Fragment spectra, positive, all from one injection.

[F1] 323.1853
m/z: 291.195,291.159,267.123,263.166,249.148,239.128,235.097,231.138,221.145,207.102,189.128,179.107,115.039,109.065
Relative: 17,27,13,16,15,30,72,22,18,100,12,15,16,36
annotation: -,C17H23O4+ (loss of CH4O),C14H19O5+ (loss of C4H8),-,C15H21O3+ (loss of C3H6O2),C13H19O4+ (loss of C5H8O),C13H15O4+ (loss of C5H12O),C15H19O2+ (loss of C3H8O3),-,C12H15O3+,C13H17O+,C11H15O2+,C5H7O3+,C7H9O+
Call: C18H27O5+; most likely C18H26O5 as [M+H]+. No structure assigned. It comes off at 611 s.

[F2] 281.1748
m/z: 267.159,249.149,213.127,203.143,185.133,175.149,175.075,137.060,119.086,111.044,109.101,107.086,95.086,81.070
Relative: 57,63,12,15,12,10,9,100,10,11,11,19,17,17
annotation: C15H23O4+ (loss of CH2),C15H21O3+ (loss of CH4O),C15H17O+ (loss of CH8O3),C14H19O+ (loss of C2H6O3),C14H17+ (loss of C2H8O4),C13H19+,-,C8H9O2+,C9H11+,C6H7O2+,C8H13+,C8H11+,C7H11+,C6H9+
Call: C16H25O4+; most likely C16H24O4 as [M+H]+. No structure assigned. It comes off at 612 s.

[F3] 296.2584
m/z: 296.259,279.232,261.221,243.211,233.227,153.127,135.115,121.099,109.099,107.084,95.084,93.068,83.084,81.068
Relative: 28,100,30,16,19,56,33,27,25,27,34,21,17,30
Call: Ion formula C18H34NO2+; adduct and structure open. A better scan would help confirm this. It comes off at 612 s.

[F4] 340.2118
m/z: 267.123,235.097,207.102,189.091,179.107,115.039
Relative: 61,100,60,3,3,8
annotation: C14H19O5+ (loss of C4H11N),-,C12H15O3+,-,-,C5H7O3+
Call: Best ion formula, uncertain: C18H30NO5+. It comes off at 612 s.

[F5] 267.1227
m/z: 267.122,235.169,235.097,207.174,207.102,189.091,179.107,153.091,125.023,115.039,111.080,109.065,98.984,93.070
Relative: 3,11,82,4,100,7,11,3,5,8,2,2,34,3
annotation: precursor,-,C13H15O4+ (loss of CH4O),-,C12H15O3+ (loss of C2H4O2),C12H13O2+ (loss of C2H6O3),C11H15O2+ (loss of C3H4O3),-,C6H5O3+,C5H7O3+,-,-,-,-
Call: C14H19O5+; most likely C14H18O5 as [M+H]+. No structure assigned. It comes off at 612 s.

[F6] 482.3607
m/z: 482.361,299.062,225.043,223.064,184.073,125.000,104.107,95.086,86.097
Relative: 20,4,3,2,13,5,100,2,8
annotation: precursor,-,-,-,C5H15NO4P+,C2H6O4P+,C5H14NO+,-,C5H12N+
Call: Likely the lipid LPC O-16:0 (C24H52NO6P, [M+H]+). It comes off at 614 s.

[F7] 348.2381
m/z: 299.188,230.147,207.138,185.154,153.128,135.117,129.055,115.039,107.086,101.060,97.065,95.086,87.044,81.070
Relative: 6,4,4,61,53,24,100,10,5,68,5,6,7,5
annotation: -,-,-,C11H21O2+,C10H17O+,C10H15+,C6H9O3+,C5H7O3+,C8H11+,C5H9O2+,C6H9O+,C7H11+,C4H7O2+,C6H9+
Call: [M+NH4]+ of C17H30O6; a weak lead is 6-(5-hexoxy-5-oxopentanoyl)oxyhexanoic acid, CCCCCCOC(=O)CCCC(=O)OCCCCCC(=O)O or something close to it. Class: Fatty Acyls. It comes off at 614 s.

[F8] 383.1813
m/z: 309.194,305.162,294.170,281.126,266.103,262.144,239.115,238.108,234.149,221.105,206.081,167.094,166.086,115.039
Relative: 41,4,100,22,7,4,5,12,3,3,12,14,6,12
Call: Ranked ion formulas (unconfirmed): C18H27N2O7+ (100% of fragment height). Under C18H27N2O7+: assigned ions: 294.170 C16H24NO4+, 266.103 C13H16NO5+, 238.108 C12H16NO4+, 206.081 C11H12NO3+, 166.086 C9H12NO2+, 115.039 C5H7O3+. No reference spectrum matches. It comes off at 614 s.

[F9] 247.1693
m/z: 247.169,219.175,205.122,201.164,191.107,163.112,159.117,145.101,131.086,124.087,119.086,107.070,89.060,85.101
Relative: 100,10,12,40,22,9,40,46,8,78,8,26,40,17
annotation: precursor,C15H23O+ (loss of CO),C13H17O2+ (loss of C3H6),C15H21+ (loss of CH2O2),C12H15O2+ (loss of C4H8),C11H15O+ (loss of C5H8O),C12H15+ (loss of C4H8O2),C11H13+,C10H11+,-,C9H11+,-,-,C6H13+
Call: Ion formula C16H23O2+; adduct and structure open. It comes off at 617 s.

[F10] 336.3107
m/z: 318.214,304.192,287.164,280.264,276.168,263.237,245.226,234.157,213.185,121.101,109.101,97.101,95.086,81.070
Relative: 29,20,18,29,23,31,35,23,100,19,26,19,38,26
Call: Best ion formula, uncertain: C18H42NO4+. A better scan would help confirm this. Some main peaks are unassigned, so the spectrum may be mixed. It comes off at 618 s.

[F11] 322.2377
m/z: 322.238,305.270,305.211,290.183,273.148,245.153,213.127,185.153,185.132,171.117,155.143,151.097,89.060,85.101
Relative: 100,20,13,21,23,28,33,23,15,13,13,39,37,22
annotation: precursor,-,C19H29O3+ (loss of NH3),-,-,C16H21O2+ (loss of C3H11NO),-,C11H21O2+,-,C13H15+,C10H19O+,-,-,C6H13+
Call: Ion formula C19H32NO3+; adduct and structure open. It comes off at 618 s.

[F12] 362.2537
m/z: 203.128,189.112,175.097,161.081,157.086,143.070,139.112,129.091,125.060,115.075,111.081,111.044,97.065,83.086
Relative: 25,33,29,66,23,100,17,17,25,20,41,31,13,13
annotation: C10H19O4+,C9H17O4+,C8H15O4+,C7H13O4+,C8H13O3+,C7H11O3+,C9H15O+,C7H13O2+,C7H9O2+,C6H11O2+,C7H11O+,C6H7O2+,C6H9O+,C6H11+
Call: C18H36NO6+; most likely C18H32O6 as [M+NH4]+. No structure assigned. It comes off at 619 s.

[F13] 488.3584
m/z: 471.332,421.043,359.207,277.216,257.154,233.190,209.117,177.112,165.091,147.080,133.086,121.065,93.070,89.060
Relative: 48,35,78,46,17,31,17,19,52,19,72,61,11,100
annotation: C26H47O7+ (loss of NH3),-,C18H31O7+,-,C17H21O2+,C16H25O+,C12H17O3+,-,C10H13O2+,C10H11O+,-,C8H9O+,C7H9+,-
Call: Tentatively CC(C)(C)CC(C)(C)c1ccc(OCCOCCOCCOCCOCCOCCO)cc1 (C26H46O7, [M+NH4]+). Class: Benzene and substituted derivatives. It comes off at 619 s.
Ranked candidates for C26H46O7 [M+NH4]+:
CC(C)(C)CC(C)(C)c1ccc(OCCOCCOCCOCCOCCOCCO)cc1 (50%)
something else (50%)

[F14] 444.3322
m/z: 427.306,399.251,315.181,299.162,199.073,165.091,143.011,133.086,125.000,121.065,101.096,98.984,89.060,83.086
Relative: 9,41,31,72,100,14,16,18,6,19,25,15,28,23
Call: C24H46NO6+; most likely C24H42O6 as [M+NH4]+. No structure assigned. Some main peaks are unassigned, so the spectrum may be mixed. It comes off at 620 s.

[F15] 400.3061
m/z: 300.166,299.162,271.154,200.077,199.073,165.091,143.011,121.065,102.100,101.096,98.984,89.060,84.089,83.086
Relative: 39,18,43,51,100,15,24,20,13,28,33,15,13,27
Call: C22H42NO5+; most likely C22H38O5 as [M+NH4]+. No structure assigned. Some main peaks are unassigned, so the spectrum may be mixed. It comes off at 621 s.

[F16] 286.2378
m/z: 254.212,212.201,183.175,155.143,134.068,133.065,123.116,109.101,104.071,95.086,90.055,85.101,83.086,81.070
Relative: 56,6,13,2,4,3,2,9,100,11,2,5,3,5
annotation: C15H28NO2+ (loss of CH4O),C13H26NO+ (loss of C3H6O2),C12H23O+,-,-,-,-,C8H13+,-,C7H11+,-,C6H13+,-,C6H9+
Call: Ion formula C16H32NO3+; adduct and structure open. A better scan would help confirm this. It comes off at 621 s.

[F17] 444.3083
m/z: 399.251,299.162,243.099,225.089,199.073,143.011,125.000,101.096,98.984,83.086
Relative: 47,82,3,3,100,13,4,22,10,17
annotation: C18H40O7P+ (loss of C2H7N),C12H28O6P+,-,-,C6H16O5P+,C2H8O5P+,-,C6H13O+,H4O4P+,C6H11+
Call: C20H47NO7P+; most likely C20H43O7P as [M+NH4]+. No structure assigned. It comes off at 622 s.
Ranked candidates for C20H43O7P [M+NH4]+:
CCCCCCOCCOP(=O)(OCCOCCCC)OCCOCCCC (in silico) (10%)
something else (90%)

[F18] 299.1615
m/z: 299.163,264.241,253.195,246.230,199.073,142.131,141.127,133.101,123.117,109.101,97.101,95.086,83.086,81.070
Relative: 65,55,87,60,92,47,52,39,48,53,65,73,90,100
annotation: precursor,-,-,-,C6H16O5P+,-,C9H17O+,C10H13+,C9H15+,C8H13+,C7H13+,C7H11+,C6H11+,C6H9+
Call: Likely Bis(2-butoxyethyl) hydrogen phosphate, CCCCOCCOP(=O)(O)OCCOCCCC or a close isomer (C12H27O6P, [M+H]+). Class: Organic phosphoric acids and derivatives. A better scan would help confirm this. It comes off at 623 s.
Ranked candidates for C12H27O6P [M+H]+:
Bis(2-butoxyethyl) hydrogen phosphate, CCCCOCCOP(=O)(O)OCCOCCCC (28%)
something else (72%)

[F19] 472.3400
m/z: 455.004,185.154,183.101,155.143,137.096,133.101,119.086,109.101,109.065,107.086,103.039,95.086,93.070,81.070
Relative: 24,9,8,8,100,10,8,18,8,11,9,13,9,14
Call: By mass alone: 155.143 C10H19O+, 137.096 C9H13O+, 133.101 C10H13+, 119.086 C9H11+, 109.101 C8H13+, 109.065 C7H9O+, 107.086 C8H11+, 103.039 C4H7O3+, 95.086 C7H11+, 93.070 C7H9+, 81.070 C6H9+. Formula: undetermined. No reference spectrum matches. It comes off at 623 s.

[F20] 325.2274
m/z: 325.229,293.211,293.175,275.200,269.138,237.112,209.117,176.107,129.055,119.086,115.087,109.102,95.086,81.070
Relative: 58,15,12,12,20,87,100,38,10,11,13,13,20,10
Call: By mass alone: 119.086 C9H11+, 115.087 C5H11N2O+, 109.102 C8H13+, 95.086 C7H11+, 81.070 C6H9+. Formula: undetermined. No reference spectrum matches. It comes off at 624 s.

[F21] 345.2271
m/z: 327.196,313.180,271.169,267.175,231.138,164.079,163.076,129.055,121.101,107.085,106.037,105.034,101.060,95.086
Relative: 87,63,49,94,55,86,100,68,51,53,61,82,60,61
annotation: -,-,-,-,C15H19O2+,-,C10H11O2+,C6H9O3+,C9H13+,C8H11+,-,C7H5O+,C5H9O2+,C7H11+
Call: Best ion formula, uncertain: C18H33O6+. This ion alone may not settle the call. It comes off at 624 s.

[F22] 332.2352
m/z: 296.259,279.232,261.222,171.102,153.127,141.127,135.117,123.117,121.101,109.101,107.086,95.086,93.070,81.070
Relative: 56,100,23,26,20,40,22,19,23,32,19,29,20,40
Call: Precursor loses HCl to 296.259. By mass alone: 153.127 C10H17O+, 141.127 C9H17O+, 135.117 C10H15+, 123.117 C9H15+, 121.101 C9H13+, 109.101 C8H13+, 107.086 C8H11+, 95.086 C7H11+, 93.070 C7H9+, 81.070 C6H9+. Formula: undetermined. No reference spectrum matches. It comes off at 624 s.

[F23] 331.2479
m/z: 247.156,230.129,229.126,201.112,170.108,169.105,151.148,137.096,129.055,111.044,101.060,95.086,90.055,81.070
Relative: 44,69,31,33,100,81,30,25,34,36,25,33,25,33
annotation: -,-,-,C10H17O4+,-,-,C11H19+,C9H13O+,C6H9O3+,C6H7O2+,C5H9O2+,C7H11+,-,C6H9+
Call: C18H35O5+; most likely C18H34O5 as [M+H]+. No structure assigned. It comes off at 625 s.

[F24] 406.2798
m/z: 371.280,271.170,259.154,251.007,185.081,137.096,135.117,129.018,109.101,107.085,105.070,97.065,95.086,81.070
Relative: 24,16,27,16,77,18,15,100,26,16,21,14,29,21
annotation: -,-,C13H23O5+,-,C9H13O4+,C9H13O+,C10H15+,C5H5O4+,C8H13+,C8H11+,C8H9+,C6H9O+,C7H11+,C6H9+
Call: C20H40NO7+; most likely C20H36O7 as [M+NH4]+. No structure assigned. A better scan would help confirm this. It comes off at 629 s.

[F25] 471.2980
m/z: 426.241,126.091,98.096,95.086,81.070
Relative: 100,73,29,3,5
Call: Precursor loses C2H7N to 426.241. By mass alone: 126.091 C7H12NO+, 98.096 C6H12N+, 81.070 C6H9+. Formula: undetermined. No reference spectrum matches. It comes off at 630 s.

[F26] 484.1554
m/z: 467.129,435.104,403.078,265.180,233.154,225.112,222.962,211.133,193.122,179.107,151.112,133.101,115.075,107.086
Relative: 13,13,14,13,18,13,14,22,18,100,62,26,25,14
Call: Precursor loses NH3 to 467.129. By mass alone: 151.112 C10H15O+, 133.101 C10H13+, 115.075 C6H11O2+, 107.086 C8H11+. Formula: undetermined. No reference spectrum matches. It comes off at 630 s.

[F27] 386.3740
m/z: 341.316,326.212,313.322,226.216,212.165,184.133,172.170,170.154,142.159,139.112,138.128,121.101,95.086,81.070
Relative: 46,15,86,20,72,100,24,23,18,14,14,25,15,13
annotation: C20H41N2O2+ (loss of C2H7N),-,C19H41N2O+ (loss of C3H7NO),C14H28NO+,C12H22NO2+,C10H18NO2+,C10H22NO+,C10H20NO+,C9H20N+,C9H15O+,C9H16N+,C9H13+,C7H11+,C6H9+
Call: Best ion formula, uncertain: C22H48N3O2+. A better scan would help confirm this. It comes off at 631 s.

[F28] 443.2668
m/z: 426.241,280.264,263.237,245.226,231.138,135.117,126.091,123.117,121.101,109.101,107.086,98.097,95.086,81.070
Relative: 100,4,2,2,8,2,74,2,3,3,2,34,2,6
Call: Precursor loses NH3 to 426.241. By mass alone: 126.091 C7H12NO+, 98.097 C6H12N+, 81.070 C6H9+. Ranked ion formulas (unconfirmed): C27H36N2NaO2+ (100% of fragment height); C24H35N4O4+ (100% of fragment height); C23H40ClN2O4+ (100% of fragment height). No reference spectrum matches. It comes off at 631 s.

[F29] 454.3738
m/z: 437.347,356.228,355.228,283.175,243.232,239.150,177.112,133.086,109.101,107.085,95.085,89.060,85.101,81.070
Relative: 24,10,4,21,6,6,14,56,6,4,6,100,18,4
annotation: C23H49O7+ (loss of NH3),-,-,C12H27O7+,C15H31O2+,C10H23O6+,C8H17O4+,C6H13O3+,C8H13+,-,C7H11+,C4H9O2+,C6H13+,C6H9+
Call: [M+NH4]+ of C23H48O7; a weak lead is CCCCCCCCCCCOCCOCCOCCOCCOCCOCCO or something close to it. Class: Organooxygen compounds. It comes off at 632 s.
Ranked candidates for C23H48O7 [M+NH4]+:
CCCCCCCCCCCOCCOCCOCCOCCOCCOCCO (64%)
something else (36%)

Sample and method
Source given for the study: Ocean Environmental Samples
Mass spectrometer: Q Exactive
Study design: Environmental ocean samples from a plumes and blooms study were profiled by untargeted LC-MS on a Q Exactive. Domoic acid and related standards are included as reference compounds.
Method: Q Exactive LC-MS
Data set: 220420 PlumesBlooms EnvMetabOrbi
